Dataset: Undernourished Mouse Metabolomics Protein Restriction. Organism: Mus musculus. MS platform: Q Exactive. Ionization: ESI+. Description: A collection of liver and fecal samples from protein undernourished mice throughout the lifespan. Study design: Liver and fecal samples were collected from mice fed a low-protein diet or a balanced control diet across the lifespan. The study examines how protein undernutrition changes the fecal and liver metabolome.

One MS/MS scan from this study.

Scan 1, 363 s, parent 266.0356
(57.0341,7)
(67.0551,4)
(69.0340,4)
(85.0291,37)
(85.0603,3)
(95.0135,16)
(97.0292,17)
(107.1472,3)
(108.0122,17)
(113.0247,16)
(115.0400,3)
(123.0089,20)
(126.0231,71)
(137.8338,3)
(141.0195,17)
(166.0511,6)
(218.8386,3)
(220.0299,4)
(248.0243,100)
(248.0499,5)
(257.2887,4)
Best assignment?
The ion is C8H12NO7S+. This scan alone may not settle the call. Estimated probability 0.95.
Assigned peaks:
- 57.0341 = C3H5O+
- 85.0291 = C4H5O2+ loss of C4H7NO5S
- 95.0135 = C5H3O2+ loss of C3H9NO5S
- 97.0292 = C5H5O2+ loss of C3H7NO5S
- 108.0122 = C2H6NO2S+ loss of C6H6O5
- 113.0247 = C5H5O3+ loss of C3H7NO4S
- 126.0231 = C2H8NO3S+ loss of C6H4O4
- 141.0195 = C6H5O4+ loss of C2H7NO3S
- 166.0511 = C8H8NO3+ loss of H4O4S
- 248.0243 = C8H10NO6S+ loss of H2O
